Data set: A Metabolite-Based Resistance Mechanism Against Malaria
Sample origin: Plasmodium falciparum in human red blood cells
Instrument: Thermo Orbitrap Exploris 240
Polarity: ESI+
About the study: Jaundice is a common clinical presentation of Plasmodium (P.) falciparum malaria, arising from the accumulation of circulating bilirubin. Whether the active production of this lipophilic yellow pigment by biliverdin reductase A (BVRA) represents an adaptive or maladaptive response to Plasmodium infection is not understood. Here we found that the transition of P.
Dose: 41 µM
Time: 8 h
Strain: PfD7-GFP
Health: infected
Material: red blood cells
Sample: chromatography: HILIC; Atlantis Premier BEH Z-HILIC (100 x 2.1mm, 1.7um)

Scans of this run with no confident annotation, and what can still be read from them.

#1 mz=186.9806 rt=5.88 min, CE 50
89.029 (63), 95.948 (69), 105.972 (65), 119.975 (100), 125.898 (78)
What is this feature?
Likely inorganic or metal-containing ion. (p = 0.65)

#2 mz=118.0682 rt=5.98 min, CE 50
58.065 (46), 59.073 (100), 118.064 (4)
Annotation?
Best ion formula, uncertain: C5H12NS+. (p = 0.59) The spectrum may be mixed.
Fragment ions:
58.065 C3H8N+ (C2H4S lost)

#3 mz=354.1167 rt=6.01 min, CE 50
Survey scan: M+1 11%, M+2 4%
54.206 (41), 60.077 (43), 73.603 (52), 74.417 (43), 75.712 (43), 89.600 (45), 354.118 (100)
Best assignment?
The ion is C12H21KN5O5+. Another ion of the same compound would help confirm this. Much of the strong signal is not assigned to this ion.

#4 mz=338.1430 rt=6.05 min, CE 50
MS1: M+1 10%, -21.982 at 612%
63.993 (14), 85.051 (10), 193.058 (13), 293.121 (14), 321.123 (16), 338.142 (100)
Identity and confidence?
Best ion formula, uncertain: C12H21N5NaO5+. A better scan would help confirm this. (p = 0.79).
Fragment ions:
63.993 C4O+•
193.058 C7H10N2NaO3+ (C5H11N3O2 lost)
293.121 C11H18N4NaO4+ (CH3NO lost)
338.142 C12H21N5NaO5+ precursor

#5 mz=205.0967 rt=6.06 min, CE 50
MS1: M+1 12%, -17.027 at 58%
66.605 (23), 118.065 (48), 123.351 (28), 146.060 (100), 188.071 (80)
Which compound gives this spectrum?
Likely Tryptophan, NC(Cc1c[nH]c2ccccc12)C(=O)O (C11H12N2O2, [M+H]+). (p = 0.72).
Structure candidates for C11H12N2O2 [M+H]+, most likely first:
Tryptophan, NC(Cc1c[nH]c2ccccc12)C(=O)O: 0.72
other: 0.28
Fragment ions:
118.065 C8H8N+ (*c1c[nH]c2ccccc12)
146.060 C9H8NO+ (C2H5NO lost)
188.071 C11H10NO2+ (NH3 lost)

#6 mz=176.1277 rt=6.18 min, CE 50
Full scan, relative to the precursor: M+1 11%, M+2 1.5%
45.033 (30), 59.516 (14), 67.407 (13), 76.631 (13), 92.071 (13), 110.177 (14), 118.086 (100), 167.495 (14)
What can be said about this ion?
Ion C8H18NO3+, likely [M+H]+ of C8H17NO3; structure open. (p = 0.77).
Fragment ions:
45.033 C2H5O+ (C6H13NO2 lost)
92.071 C3H10NO2+ (C5H8O lost)
118.086 C5H12NO2+ (C3H6O lost)

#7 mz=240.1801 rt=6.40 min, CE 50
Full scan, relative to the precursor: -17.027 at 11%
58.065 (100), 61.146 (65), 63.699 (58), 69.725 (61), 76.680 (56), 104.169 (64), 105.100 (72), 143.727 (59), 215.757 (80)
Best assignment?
Best ion formula, uncertain: C10H26NO5+. Much of the strong signal is not assigned to this ion.

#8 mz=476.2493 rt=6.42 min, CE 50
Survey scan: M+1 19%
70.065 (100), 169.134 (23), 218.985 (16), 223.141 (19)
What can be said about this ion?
The ion is C23H34N5O6+. Class: Polypeptides. A better scan would help confirm this. (p = 0.98).
Fragment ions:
70.065 C4H8N+
169.134 C9H17N2O+

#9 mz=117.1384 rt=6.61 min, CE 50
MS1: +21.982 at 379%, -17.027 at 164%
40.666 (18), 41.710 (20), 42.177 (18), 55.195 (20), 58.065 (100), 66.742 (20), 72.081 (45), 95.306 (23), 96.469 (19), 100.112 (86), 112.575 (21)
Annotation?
Ion C6H17N2+, likely [M+H]+ of C6H16N2; structure open. Class: Organonitrogen compounds. (p = 0.98).
Fragment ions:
58.065 C3H8N+ (C3H9N lost)
72.081 C4H10N+ (C2H7N lost)
100.112 C6H14N+ (NH3 lost)

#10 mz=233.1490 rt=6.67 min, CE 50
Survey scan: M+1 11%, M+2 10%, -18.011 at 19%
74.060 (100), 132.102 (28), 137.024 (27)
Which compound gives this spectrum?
Ion C10H21N2O4+, likely [M+H]+ of C10H20N2O4; structure open. Class: Carboxylic acids and derivatives. (p = 0.71).
Fragment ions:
74.060 C3H8NO+ (C7H13NO3 lost)
132.102 C6H14NO2+ (C4H7NO2 lost)

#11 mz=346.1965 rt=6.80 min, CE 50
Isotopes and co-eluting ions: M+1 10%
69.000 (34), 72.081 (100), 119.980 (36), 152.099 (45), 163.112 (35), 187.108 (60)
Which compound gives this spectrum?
Best ion formula, uncertain: C15H28N3O6+. A better scan would help confirm this. (p = 0.70).
Fragment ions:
72.081 C4H10N+
163.112 C11H15O+ (C4H13N3O5 lost)
187.108 C8H15N2O3+ (C7H13NO3 lost)

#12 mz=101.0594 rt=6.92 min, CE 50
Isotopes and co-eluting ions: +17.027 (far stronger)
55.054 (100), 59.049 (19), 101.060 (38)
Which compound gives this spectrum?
Ion C5H9O2+, likely [M+H]+ of C5H8O2; structure open. (p = 0.83).
Structure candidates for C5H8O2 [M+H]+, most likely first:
Acetylacetone, CC(=O)CC(C)=O: 0.28
CCC(=O)C(C)=O: 0.06
Tiglic acid, CC=C(C)C(=O)O: 0.04
3,3-Dimethylacrylic acid, CC(C)=CC(=O)O: 0.04
4,4-dimethyloxetan-2-one, CC1(C)CC(=O)O1: 0.03
other: 0.55
Fragment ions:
55.054 C4H7+ (CH2O2 lost)
59.049 C3H7O+ (C2H2O lost)
101.060 C5H9O2+ precursor

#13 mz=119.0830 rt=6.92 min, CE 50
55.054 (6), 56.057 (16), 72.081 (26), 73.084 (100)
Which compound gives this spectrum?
Fragments with one fitting formula: 72.081 C4H10N+, 55.054 C4H7+. No confident formula. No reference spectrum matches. The spectrum may be mixed.

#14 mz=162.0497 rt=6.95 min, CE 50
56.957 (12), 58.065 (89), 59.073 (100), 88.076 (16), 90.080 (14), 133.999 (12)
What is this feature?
No confident formula. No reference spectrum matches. The spectrum may be mixed.

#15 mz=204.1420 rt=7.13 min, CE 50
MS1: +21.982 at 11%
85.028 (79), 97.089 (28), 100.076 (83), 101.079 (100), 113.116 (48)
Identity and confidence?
The ion is C9H19N2O3+. Class: Carboxylic acids and derivatives. What was isolated is the M+1 isotope of that ion. (p = 0.98)

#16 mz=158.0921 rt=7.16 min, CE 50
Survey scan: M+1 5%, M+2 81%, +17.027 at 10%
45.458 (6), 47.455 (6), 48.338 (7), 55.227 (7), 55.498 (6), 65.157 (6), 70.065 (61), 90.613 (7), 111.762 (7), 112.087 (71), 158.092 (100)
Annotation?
Ion C6H12N3O2+, likely [M+H]+ of C6H11N3O2; structure open. Class: Carboxylic acids and derivatives. (p = 0.86).
Fragment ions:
70.065 C4H8N+ (C2H4N2O2 lost)
112.087 C5H10N3+ (CH2O2 lost)
158.092 C6H12N3O2+ precursor

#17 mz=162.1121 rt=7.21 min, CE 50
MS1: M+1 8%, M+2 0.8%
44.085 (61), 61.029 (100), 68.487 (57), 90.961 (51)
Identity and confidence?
The ion is C7H16NO3+. A better scan would help confirm this. Much of the strong signal is not assigned to this ion.

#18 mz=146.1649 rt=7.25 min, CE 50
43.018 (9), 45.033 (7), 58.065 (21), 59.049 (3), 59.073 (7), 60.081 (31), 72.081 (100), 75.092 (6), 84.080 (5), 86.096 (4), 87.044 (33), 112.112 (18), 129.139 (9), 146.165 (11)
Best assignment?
Likely spermidine, NCCCCNCCCN (C7H19N3, [M+H]+). Class: Organonitrogen compounds. (p = 0.88) The spectrum may be mixed.
Structure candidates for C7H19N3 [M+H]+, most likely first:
spermidine, NCCCCNCCCN: 0.88
other: 0.12
Fragment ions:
58.065 C3H8N+ (C4H12N2 lost)
60.081 C3H10N+ (C4H10N2 lost)
72.081 C4H10N+ (*CCCCN)
75.092 C3H11N2+ (C4H9N lost)
129.139 C7H17N2+ (NH3 lost)
146.165 C7H20N3+ precursor

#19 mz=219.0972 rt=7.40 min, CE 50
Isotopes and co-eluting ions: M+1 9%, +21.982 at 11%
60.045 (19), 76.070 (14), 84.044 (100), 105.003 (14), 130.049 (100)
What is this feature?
[M+H]+ of C8H14N2O5; best candidate, uncertain: CC(NC(=O)CCC(N)C(=O)O)C(=O)O. Class: Carboxylic acids and derivatives. (p = 0.59).
Structure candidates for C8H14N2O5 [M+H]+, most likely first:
CC(NC(=O)CCC(N)C(=O)O)C(=O)O: 0.59
Alanine glutamate, CC(N)C(=O)NC(CCC(=O)O)C(=O)O: 0.18
other: 0.23
Fragment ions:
60.045 C2H6NO+ (C6H9NO4 lost)
84.044 C4H6NO+ (C4H9NO4 lost)
130.049 C5H8NO3+ (C3H7NO2 lost)

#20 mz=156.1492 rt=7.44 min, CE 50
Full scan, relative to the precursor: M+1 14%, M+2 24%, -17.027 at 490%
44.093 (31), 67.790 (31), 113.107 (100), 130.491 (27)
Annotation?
Ion C8H18N3+, likely [M+H]+ of C8H17N3; structure open. A better scan would help confirm this. (p = 0.83).
Fragment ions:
113.107 C6H13N2+ (C2H5N lost)

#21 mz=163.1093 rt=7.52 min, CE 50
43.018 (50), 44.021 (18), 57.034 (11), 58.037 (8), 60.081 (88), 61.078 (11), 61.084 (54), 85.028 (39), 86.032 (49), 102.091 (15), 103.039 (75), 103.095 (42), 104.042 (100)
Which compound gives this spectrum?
Fragments with one fitting formula: 103.039 C4H7O3+, 102.091 C5H12NO+, 60.081 C3H10N+, 57.034 C3H5O+, 43.018 C2H3O+. No confident formula. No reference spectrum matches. The spectrum may be mixed.

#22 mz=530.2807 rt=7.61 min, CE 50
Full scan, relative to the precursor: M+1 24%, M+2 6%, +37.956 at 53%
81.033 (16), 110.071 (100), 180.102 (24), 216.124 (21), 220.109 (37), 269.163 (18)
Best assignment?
Fragments with one fitting formula: 110.071 C5H8N3+, 81.033 C5H5O+. Ranked ion formulas (unconfirmed): C23H40N5O9+ 0.21. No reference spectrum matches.
